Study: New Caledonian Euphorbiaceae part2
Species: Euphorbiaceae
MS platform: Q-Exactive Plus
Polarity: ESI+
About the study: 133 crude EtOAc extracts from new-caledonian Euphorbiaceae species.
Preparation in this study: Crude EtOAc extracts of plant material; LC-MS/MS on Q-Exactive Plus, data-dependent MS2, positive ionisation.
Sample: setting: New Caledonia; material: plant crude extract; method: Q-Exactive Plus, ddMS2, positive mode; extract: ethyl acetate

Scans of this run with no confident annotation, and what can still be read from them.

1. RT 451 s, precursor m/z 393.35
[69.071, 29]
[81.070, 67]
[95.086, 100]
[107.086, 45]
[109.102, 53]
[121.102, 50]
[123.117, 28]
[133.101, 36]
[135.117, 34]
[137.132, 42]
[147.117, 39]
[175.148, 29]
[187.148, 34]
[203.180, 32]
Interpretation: Small ions: 137.132 C10H17+, 109.102 C8H13+, 107.086 C8H11+, 95.086 C7H11+, 81.070 C6H9+, 69.071 C5H9+.

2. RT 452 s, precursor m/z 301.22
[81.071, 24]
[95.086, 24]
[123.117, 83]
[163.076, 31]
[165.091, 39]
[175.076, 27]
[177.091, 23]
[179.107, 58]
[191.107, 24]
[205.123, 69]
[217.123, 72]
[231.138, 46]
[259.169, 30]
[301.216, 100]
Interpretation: Small ions: 95.086 C7H11+, 81.071 C6H9+.

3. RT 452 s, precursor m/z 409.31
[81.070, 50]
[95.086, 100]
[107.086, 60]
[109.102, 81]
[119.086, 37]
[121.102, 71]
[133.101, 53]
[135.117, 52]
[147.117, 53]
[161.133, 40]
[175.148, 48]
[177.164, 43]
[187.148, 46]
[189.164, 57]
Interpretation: Small ions: 161.133 C12H17+, 119.086 C9H11+, 109.102 C8H13+, 107.086 C8H11+, 95.086 C7H11+, 81.070 C6H9+.

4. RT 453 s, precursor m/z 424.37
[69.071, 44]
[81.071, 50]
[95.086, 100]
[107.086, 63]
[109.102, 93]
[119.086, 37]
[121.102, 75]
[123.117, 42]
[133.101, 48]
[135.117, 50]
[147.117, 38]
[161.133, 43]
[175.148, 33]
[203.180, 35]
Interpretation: Small ions: 161.133 C12H17+, 119.086 C9H11+, 109.102 C8H13+, 107.086 C8H11+, 95.086 C7H11+, 81.071 C6H9+, 69.071 C5H9+.

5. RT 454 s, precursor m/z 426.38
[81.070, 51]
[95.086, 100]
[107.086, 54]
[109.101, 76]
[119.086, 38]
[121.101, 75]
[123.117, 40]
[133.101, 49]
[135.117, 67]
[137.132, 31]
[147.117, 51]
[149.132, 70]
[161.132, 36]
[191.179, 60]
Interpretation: Small ions: 161.132 C12H17+, 149.132 C11H17+, 137.132 C10H17+, 119.086 C9H11+, 109.101 C8H13+, 107.086 C8H11+, 95.086 C7H11+, 81.070 C6H9+.

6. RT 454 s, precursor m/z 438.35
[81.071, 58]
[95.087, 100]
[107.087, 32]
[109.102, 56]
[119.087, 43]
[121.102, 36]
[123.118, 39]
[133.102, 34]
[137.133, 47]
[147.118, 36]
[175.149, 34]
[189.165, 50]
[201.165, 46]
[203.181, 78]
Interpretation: Small ions: 137.133 C10H17+, 119.087 C9H11+, 109.102 C8H13+, 107.087 C8H11+, 95.087 C7H11+, 81.071 C6H9+.

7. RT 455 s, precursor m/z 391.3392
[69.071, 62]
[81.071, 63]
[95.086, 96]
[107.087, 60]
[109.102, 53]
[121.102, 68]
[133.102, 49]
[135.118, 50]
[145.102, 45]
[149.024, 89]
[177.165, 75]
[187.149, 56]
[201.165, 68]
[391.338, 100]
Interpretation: Small ions: 109.102 C8H13+, 107.087 C8H11+, 95.086 C7H11+, 81.071 C6H9+, 69.071 C5H9+.

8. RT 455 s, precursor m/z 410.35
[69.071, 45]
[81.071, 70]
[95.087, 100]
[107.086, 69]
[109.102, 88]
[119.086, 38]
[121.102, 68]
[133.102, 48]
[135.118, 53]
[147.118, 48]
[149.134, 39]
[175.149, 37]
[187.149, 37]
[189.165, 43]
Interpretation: Composition C29H45O+; not identified further. What was isolated is the M+1 isotope of that ion.

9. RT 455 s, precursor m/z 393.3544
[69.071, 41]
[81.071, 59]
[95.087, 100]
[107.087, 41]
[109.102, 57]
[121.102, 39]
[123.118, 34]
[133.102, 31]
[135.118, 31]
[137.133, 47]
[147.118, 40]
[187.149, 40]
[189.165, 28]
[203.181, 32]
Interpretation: Small ions: 137.133 C10H17+, 109.102 C8H13+, 107.087 C8H11+, 95.087 C7H11+, 81.071 C6H9+, 69.071 C5H9+.

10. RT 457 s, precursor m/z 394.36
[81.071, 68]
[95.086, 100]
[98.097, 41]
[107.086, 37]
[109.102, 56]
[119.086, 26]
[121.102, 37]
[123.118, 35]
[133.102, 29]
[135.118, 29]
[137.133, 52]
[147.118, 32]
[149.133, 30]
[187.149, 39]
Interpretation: Small ions: 149.133 C11H17+, 137.133 C10H17+, 119.086 C9H11+, 109.102 C8H13+, 107.086 C8H11+, 98.097 C6H12N+, 95.086 C7H11+, 81.071 C6H9+.

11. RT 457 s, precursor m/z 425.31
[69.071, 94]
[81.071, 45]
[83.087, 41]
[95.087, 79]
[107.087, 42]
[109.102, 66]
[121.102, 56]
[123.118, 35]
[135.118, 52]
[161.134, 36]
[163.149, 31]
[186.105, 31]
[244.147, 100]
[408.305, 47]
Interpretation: Small ions: 163.149 C12H19+, 161.134 C12H17+, 109.102 C8H13+, 107.087 C8H11+, 95.087 C7H11+, 83.087 C6H11+, 81.071 C6H9+, 69.071 C5H9+.

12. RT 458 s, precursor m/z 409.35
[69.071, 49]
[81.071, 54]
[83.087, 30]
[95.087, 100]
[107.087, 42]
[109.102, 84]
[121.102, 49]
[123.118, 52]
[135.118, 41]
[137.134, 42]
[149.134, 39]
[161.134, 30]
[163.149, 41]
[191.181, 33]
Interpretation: Small ions: 163.149 C12H19+, 161.134 C12H17+, 149.134 C11H17+, 137.134 C10H17+, 109.102 C8H13+, 107.087 C8H11+, 95.087 C7H11+, 83.087 C6H11+.

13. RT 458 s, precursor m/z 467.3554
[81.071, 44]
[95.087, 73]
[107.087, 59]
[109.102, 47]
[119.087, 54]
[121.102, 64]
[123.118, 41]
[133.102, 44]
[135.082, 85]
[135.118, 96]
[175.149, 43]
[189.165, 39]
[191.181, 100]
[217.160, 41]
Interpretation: Small ions: 135.082 C9H11O+, 119.087 C9H11+, 109.102 C8H13+, 107.087 C8H11+, 95.087 C7H11+.

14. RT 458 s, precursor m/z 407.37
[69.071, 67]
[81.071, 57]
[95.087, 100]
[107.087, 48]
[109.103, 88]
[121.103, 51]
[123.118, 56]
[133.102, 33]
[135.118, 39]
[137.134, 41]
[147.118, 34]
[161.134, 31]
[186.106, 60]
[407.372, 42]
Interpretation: Unassigned.

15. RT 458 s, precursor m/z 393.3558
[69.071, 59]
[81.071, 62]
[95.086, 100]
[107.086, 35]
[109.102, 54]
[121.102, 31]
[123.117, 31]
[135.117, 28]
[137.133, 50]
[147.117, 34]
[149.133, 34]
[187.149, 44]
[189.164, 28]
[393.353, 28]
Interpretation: Small ions: 149.133 C11H17+, 137.133 C10H17+, 109.102 C8H13+, 107.086 C8H11+, 95.086 C7H11+, 81.071 C6H9+, 69.071 C5H9+.

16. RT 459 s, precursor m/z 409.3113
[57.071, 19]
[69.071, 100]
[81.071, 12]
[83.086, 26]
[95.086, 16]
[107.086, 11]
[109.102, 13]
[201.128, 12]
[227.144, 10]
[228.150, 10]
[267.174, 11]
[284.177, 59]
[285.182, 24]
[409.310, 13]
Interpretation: Small ions: 109.102 C8H13+, 107.086 C8H11+, 95.086 C7H11+, 83.086 C6H11+, 81.071 C6H9+, 69.071 C5H9+, 57.071 C4H9+.

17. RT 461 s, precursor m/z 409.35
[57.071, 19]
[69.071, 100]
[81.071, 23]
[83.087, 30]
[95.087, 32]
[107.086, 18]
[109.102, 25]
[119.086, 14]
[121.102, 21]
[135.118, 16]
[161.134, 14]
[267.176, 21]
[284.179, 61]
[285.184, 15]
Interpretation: Small ions: 161.134 C12H17+, 119.086 C9H11+, 109.102 C8H13+, 107.086 C8H11+, 95.087 C7H11+, 83.087 C6H11+, 81.071 C6H9+, 69.071 C5H9+, 57.071 C4H9+.

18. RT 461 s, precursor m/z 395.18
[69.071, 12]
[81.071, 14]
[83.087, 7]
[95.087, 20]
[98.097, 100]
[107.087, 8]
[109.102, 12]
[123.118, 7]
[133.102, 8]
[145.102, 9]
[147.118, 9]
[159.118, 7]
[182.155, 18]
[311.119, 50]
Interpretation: Small ions: 109.102 C8H13+, 107.087 C8H11+, 98.097 C6H12N+, 95.087 C7H11+, 83.087 C6H11+, 81.071 C6H9+, 69.071 C5H9+.

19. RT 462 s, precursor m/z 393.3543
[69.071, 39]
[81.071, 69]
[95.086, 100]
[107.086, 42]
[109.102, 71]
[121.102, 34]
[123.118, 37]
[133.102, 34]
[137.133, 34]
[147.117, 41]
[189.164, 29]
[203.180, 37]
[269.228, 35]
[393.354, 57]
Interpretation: Small ions: 137.133 C10H17+, 109.102 C8H13+, 107.086 C8H11+, 95.086 C7H11+, 81.071 C6H9+, 69.071 C5H9+.

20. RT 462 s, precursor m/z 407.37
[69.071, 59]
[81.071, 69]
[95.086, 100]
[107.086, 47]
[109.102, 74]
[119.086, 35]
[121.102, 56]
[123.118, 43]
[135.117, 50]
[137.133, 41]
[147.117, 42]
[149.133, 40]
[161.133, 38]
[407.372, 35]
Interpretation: Small ions: 161.133 C12H17+, 149.133 C11H17+, 137.133 C10H17+, 119.086 C9H11+, 109.102 C8H13+, 107.086 C8H11+, 95.086 C7H11+, 81.071 C6H9+, 69.071 C5H9+.

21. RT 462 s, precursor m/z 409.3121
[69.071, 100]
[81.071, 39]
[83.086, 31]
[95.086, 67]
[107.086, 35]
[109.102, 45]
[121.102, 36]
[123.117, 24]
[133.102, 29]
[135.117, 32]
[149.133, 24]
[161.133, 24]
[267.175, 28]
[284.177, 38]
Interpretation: Small ions: 161.133 C12H17+, 149.133 C11H17+, 109.102 C8H13+, 107.086 C8H11+, 95.086 C7H11+, 83.086 C6H11+, 81.071 C6H9+, 69.071 C5H9+.

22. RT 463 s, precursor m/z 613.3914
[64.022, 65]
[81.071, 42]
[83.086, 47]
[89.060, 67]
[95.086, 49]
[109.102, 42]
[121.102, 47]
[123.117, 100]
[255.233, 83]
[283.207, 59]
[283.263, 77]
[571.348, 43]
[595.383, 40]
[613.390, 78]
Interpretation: Small ions: 109.102 C8H13+, 95.086 C7H11+, 89.060 C4H9O2+, 83.086 C6H11+, 81.071 C6H9+. Possible markers: 89.060 (polyethylene glycol unit).

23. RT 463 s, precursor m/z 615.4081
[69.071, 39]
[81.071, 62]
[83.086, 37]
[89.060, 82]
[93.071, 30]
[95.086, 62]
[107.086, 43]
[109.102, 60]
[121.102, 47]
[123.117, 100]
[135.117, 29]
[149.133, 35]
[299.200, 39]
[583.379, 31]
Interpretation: Small ions: 149.133 C11H17+, 109.102 C8H13+, 107.086 C8H11+, 95.086 C7H11+, 93.071 C7H9+, 89.060 C4H9O2+, 83.086 C6H11+, 81.071 C6H9+, 69.071 C5H9+. Possible markers: 89.060 (polyethylene glycol unit).

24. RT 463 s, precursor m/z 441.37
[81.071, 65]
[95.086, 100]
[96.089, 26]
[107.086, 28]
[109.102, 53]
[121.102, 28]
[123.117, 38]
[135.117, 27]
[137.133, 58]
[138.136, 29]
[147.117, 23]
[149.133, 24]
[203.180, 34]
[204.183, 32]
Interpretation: Small ions: 149.133 C11H17+, 137.133 C10H17+, 109.102 C8H13+, 107.086 C8H11+, 95.086 C7H11+, 81.071 C6H9+.

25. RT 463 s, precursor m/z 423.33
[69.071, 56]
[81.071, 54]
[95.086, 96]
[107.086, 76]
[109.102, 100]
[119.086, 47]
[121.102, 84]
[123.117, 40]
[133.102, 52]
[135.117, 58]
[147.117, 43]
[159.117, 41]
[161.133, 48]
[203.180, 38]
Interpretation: Small ions: 161.133 C12H17+, 119.086 C9H11+, 109.102 C8H13+, 107.086 C8H11+, 95.086 C7H11+, 81.071 C6H9+, 69.071 C5H9+.

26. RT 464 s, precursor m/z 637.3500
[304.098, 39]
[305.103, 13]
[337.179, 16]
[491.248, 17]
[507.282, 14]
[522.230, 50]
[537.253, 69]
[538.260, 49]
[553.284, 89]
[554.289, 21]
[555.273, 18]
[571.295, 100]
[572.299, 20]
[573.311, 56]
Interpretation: Not annotated.

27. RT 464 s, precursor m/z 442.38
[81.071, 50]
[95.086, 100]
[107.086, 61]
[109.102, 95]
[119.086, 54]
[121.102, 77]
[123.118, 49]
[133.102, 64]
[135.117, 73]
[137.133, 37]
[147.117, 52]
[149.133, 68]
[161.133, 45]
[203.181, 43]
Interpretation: Small ions: 161.133 C12H17+, 149.133 C11H17+, 137.133 C10H17+, 119.086 C9H11+, 109.102 C8H13+, 107.086 C8H11+, 95.086 C7H11+, 81.071 C6H9+.

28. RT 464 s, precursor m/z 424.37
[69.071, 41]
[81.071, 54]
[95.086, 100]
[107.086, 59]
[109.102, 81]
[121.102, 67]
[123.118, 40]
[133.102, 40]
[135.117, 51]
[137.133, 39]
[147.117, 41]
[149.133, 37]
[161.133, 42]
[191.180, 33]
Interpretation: Small ions: 161.133 C12H17+, 149.133 C11H17+, 137.133 C10H17+, 109.102 C8H13+, 107.086 C8H11+, 95.086 C7H11+, 81.071 C6H9+, 69.071 C5H9+.

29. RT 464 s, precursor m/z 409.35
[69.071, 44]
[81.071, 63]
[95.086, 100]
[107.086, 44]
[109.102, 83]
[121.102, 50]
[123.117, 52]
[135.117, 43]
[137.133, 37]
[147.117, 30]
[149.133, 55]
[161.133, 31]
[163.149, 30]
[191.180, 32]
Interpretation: Small ions: 163.149 C12H19+, 161.133 C12H17+, 149.133 C11H17+, 137.133 C10H17+, 109.102 C8H13+, 107.086 C8H11+, 95.086 C7H11+, 81.071 C6H9+, 69.071 C5H9+.
